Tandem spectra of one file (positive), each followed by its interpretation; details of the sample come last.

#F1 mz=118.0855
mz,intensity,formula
55.9323,23,
58.0657,100,C3H8N+ (loss of C2H4O2)
59.0655,42,
65.9229,5,
Tentative composition C5H12NO2+. Estimated probability 0.85. Retention time: 0.3 min.

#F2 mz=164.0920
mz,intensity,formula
50.0126,10,
52.0157,18,
53.0131,23,C2HN2+ (loss of C5H9N3)
53.0247,31,
54.0215,11,
65.0114,24,
66.0202,100,
67.0300,20,C3H3N2+ (loss of C4H7N3)
79.0286,20,C4H3N2+ (loss of C3H7N3)
80.0250,9,C3H2N3+ (loss of C4H8N2)
[M+H]+ of C7H9N5, probably 6-dimethylaminopurine, CN(C)c1ncnc2nc[nH]c12. Estimated probability 0.87. Retention time: 0.5 min.
Possible structures for C7H9N5 [M+H]+ (probability): 6-dimethylaminopurine, CN(C)c1ncnc2nc[nH]c12 0.87; something else 0.13

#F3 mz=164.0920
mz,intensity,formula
52.0175,42,C3H2N+ (loss of C4H8N4)
53.0125,51,C2HN2+ (loss of C5H9N3)
54.0147,17,
65.0138,49,C3HN2+ (loss of C4H9N3)
66.0196,100,
67.0281,12,C3H3N2+ (loss of C4H7N3)
79.0305,23,
80.0318,19,
92.0226,24,C4H2N3+ (loss of C3H8N2)
94.0398,12,C4H4N3+ (loss of C3H6N2)
[M+H]+ of C7H9N5, probably 6-dimethylaminopurine, CN(C)c1ncnc2nc[nH]c12. Estimated probability 0.84. Retention time: 0.5 min.
Possible structures for C7H9N5 [M+H]+ (probability): 6-dimethylaminopurine, CN(C)c1ncnc2nc[nH]c12 0.84; something else 0.16

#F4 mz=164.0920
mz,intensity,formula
51.0229,93,C4H3+ (loss of C3H7N5)
53.0120,67,C2HN2+ (loss of C5H9N3)
54.0210,85,
65.0108,100,
67.0240,65,
77.0101,48,
78.0398,60,
79.0281,46,C4H3N2+ (loss of C3H7N3)
80.0379,49,
120.0379,45,
Tentative composition C7H10N5+. Estimated probability 0.63. Retention time: 0.6 min.
Possible structures for C7H9N5 [M+H]+ (probability): 6-dimethylaminopurine, CN(C)c1ncnc2nc[nH]c12 0.34; something else 0.66

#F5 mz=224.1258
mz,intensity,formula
51.0221,96,C4H3+ (loss of C8H15NO3)
56.9345,9,
58.0626,8,
65.0379,45,C5H5+ (loss of C7H13NO3)
77.0376,100,C6H5+ (loss of C6H13NO3)
78.0447,33,
91.0523,38,C7H7+ (loss of C5H11NO3)
103.0529,16,C8H7+ (loss of C4H11NO3)
150.0425,14,
166.0648,15,
Ion formula C12H18NO3+; adduct and structure open. This scan alone may not settle the call. Estimated probability 0.94. Retention time: 0.7 min.

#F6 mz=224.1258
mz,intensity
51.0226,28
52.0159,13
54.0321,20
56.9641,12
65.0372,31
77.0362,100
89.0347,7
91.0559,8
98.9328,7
Ion formula C12H18NO3+; adduct and structure open. This scan alone may not settle the call. Much of the strong signal is not assigned to this ion. Retention time: 0.7 min.

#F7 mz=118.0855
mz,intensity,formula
51.0202,20,
55.9330,12,
58.0639,100,C3H8N+ (loss of C2H4O2)
62.0150,5,
71.9299,7,
89.0347,12,
Tentative composition C5H12NO2+. Estimated probability 0.86. Retention time: 0.9 min.

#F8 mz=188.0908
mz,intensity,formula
51.0227,52,C4H3+ (loss of C4H11NO4)
52.0294,20,
55.9309,45,
77.0382,100,C6H5+ (loss of C2H9NO4)
130.0666,58,
Tentative composition C8H14NO4+. Estimated probability 0.60. Retention time: 1.0 min.

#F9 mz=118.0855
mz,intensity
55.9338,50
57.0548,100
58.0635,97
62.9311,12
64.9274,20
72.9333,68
Ion formula C5H12NO2+; adduct and structure open. This scan alone may not settle the call. Much of the strong signal is not assigned to this ion. Retention time: 1.0 min.

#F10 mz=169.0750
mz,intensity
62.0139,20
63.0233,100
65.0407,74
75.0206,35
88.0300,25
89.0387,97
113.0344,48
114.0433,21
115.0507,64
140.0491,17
Ion formula C11H9N2+; adduct and structure open. This scan alone may not settle the call. Much of the strong signal is not assigned to this ion. Retention time: 1.1 min.

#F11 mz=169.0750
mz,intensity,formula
50.0160,33,
52.0301,27,
62.0117,22,
63.0225,35,C5H3+ (loss of C6H6N2)
65.0371,99,C5H5+ (loss of C6H4N2)
74.0137,64,
88.0270,25,
89.0406,100,
102.0418,17,
113.0372,21,C9H5+ (loss of C2H4N2)
C11H9N2+; most likely C11H8N2 as [M+H]+. No structure assigned. This scan alone may not settle the call. Estimated probability 0.93. Retention time: 1.1 min.
Possible structures for C11H8N2 [M+H]+ (probability): Norharman, c1ccc2c(c1)[nH]c1cnccc12 0.48; C1=Cc2c[nH]c3cccc(c23)C=N1 0.04; something else 0.48

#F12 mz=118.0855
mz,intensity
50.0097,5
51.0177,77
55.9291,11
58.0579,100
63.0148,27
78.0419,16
Ion formula C5H12NO2+; adduct and structure open. This scan alone may not settle the call. Much of the strong signal is not assigned to this ion. Retention time: 1.1 min.

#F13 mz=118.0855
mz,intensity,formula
50.0148,73,
51.0228,100,C4H3+ (loss of CH9NO2)
52.0234,7,
58.0647,29,C3H8N+ (loss of C2H4O2)
73.0052,5,
74.0146,14,
Tentative composition C5H12NO2+. Estimated probability 0.67. Retention time: 1.1 min.

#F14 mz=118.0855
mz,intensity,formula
50.0146,100,
51.0223,97,C4H3+ (loss of CH9NO2)
52.0287,16,
55.9316,17,
56.0476,7,
58.0628,15,
62.0131,3,
63.0206,8,
63.9273,4,
73.0113,4,
Ion formula C5H12NO2+; adduct and structure open. This scan alone may not settle the call. Estimated probability 0.90. Retention time: 1.1 min.

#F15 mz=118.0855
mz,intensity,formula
50.0150,92,
51.0224,100,C4H3+ (loss of CH9NO2)
52.0247,16,
55.9321,4,
58.0659,18,C3H8N+ (loss of C2H4O2)
74.0161,6,
75.0209,5,
Tentative composition C5H12NO2+. Likely class: Carboxylic acids and derivatives. Estimated probability 0.67. Retention time: 1.2 min.

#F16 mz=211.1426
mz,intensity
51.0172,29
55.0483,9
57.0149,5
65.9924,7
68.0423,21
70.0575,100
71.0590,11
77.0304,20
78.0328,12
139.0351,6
Tentative composition C11H19N2O2+. This scan alone may not settle the call. Much of the strong signal is not assigned to this ion. Retention time: 1.2 min.

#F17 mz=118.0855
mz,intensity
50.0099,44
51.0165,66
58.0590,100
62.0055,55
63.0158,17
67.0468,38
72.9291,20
Ion formula C5H12NO2+; adduct and structure open. This scan alone may not settle the call. Much of the strong signal is not assigned to this ion. Retention time: 1.2 min.

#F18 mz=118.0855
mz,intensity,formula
50.0132,42,
51.0224,27,C4H3+ (loss of CH9NO2)
58.0654,100,C3H8N+ (loss of C2H4O2)
63.0216,25,
63.9317,15,
74.0122,5,
Tentative composition C5H12NO2+. Estimated probability 0.67. Retention time: 1.3 min.

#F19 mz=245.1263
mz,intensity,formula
55.0519,21,
56.0378,15,
65.0383,22,C5H5+ (loss of C9H12N2O2)
66.0409,13,
70.0639,100,C4H8N+ (loss of C10H9NO2)
71.0669,31,
77.0381,32,C6H5+ (loss of C8H12N2O2)
78.0402,16,
91.0540,15,C7H7+ (loss of C7H10N2O2)
128.0584,23,
C14H17N2O2+; most likely C14H16N2O2 as [M+H]+. No structure assigned. This scan alone may not settle the call. Estimated probability 0.80. Retention time: 1.3 min.

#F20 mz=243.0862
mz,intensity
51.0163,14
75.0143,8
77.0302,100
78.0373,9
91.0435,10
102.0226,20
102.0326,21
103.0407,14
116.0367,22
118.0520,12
Ion formula C12H11N4O2+; adduct and structure open. This scan alone may not settle the call. Much of the strong signal is not assigned to this ion. Retention time: 1.3 min.

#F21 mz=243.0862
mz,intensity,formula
51.0255,9,
65.0398,8,C5H5+ (loss of C7H6N4O2)
77.0391,100,C6H5+ phenyl
78.0320,8,C5H4N+ (loss of C7H7N3O2)
89.0370,28,C7H5+ (loss of C5H6N4O2)
90.0333,9,C6H4N+ (loss of C6H7N3O2)
91.0544,17,C7H7+ (loss of C5H4N4O2)
103.0570,12,
128.0627,9,
129.0555,8,
[M+H]+ of C12H10N4O2, probably lumichrome, Cc1cc2nc3[nH]c(=O)[nH]c(=O)c3nc2cc1C. This scan alone may not settle the call. Estimated probability 0.84. Retention time: 1.3 min.
Possible structures for C12H10N4O2 [M+H]+ (probability): lumichrome, Cc1cc2nc3[nH]c(=O)[nH]c(=O)c3nc2cc1C 0.84; something else 0.16

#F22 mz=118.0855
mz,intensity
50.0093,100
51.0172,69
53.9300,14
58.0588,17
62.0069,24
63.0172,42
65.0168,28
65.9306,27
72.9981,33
Ion formula C5H12NO2+; adduct and structure open. This scan alone may not settle the call. Much of the strong signal is not assigned to this ion. Retention time: 1.4 min.

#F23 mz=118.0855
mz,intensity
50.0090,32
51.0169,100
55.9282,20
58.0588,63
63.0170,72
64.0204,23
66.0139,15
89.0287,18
Ion formula C5H12NO2+; adduct and structure open. This scan alone may not settle the call. Much of the strong signal is not assigned to this ion. Retention time: 1.4 min.

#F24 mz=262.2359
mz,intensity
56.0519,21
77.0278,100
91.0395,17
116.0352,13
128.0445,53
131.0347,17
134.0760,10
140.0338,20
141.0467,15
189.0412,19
Tentative composition C14H32NO3+. This scan alone may not settle the call. Much of the strong signal is not assigned to this ion. Retention time: 1.4 min.

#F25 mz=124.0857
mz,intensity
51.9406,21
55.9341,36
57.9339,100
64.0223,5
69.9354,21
Reads as inorganic or metal-containing ion. This scan alone may not settle the call. Estimated probability 0.78. Retention time: 1.5 min.

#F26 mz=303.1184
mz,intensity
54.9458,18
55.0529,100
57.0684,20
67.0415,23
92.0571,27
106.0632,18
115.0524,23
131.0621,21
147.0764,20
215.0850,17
Formula candidates: C12H19N2O7+, score 0.17. Fragments with one fitting formula: 57.0684 C4H9+, 55.0529 C4H7+. Retention time: 1.5 min.

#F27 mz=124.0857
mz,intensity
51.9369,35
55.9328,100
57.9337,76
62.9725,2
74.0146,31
Reads as inorganic or metal-containing ion. Estimated probability 0.80. Retention time: 1.5 min.

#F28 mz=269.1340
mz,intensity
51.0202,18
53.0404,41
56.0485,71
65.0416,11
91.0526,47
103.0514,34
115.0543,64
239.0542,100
Fragments with one fitting formula: 115.0543 C9H7+, 56.0485 C3H6N+. Retention time: 1.5 min.

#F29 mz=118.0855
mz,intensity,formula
50.0127,8,
51.0254,36,
55.9370,22,
56.0460,29,
58.0639,100,C3H8N+ (loss of C2H4O2)
62.0158,13,
64.9357,3,
65.0393,45,C5H5+ (loss of 2 H2O + NH3)
Ion formula C5H12NO2+; adduct and structure open. This scan alone may not settle the call. Estimated probability 0.91. Retention time: 1.6 min.

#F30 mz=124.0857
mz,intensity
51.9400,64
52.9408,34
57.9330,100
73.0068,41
Reads as inorganic or metal-containing ion. This scan alone may not settle the call. Estimated probability 0.78. Retention time: 1.6 min.

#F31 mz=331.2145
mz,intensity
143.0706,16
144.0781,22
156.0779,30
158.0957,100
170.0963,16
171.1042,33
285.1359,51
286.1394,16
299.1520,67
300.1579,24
Tentative composition C23H27N2+. This scan alone may not settle the call. Much of the strong signal is not assigned to this ion. Retention time: 1.7 min.

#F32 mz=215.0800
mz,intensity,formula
51.0229,89,C4H3+ (loss of C8H8N2O2)
53.0383,17,C4H5+ (loss of C8H6N2O2)
54.0413,10,
63.0208,17,
64.0174,13,C4H2N+ (loss of C8H9NO2)
68.9788,15,
77.0382,100,C6H5+ (loss of C6H6N2O2)
78.0327,18,C5H4N+ (loss of C7H7NO2)
116.0221,14,
143.0540,10,
Tentative composition C12H11N2O2+. Estimated probability 0.51. Retention time: 1.7 min.

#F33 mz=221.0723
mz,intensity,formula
53.0382,13,C4H5+ (loss of C7H8N2OS)
64.0314,15,
65.0371,100,C5H5+ (loss of C6H8N2OS)
68.9764,19,
80.0475,38,
89.0352,27,
92.0508,13,C6H6N+ (loss of C5H7NOS)
96.0058,11,
108.0014,15,
109.0113,19,C6H5S+ (loss of C5H8N2O)
Tentative composition C11H13N2OS+. Estimated probability 0.63. Retention time: 1.7 min.

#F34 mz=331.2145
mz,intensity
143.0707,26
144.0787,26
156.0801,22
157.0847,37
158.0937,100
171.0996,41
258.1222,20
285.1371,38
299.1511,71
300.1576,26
Tentative composition C23H27N2+. This scan alone may not settle the call. Much of the strong signal is not assigned to this ion. Retention time: 1.7 min.

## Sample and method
Organism: Antarctic bacteria
Acquired on: Agilent QTOF
This injection: medium: ES
Study: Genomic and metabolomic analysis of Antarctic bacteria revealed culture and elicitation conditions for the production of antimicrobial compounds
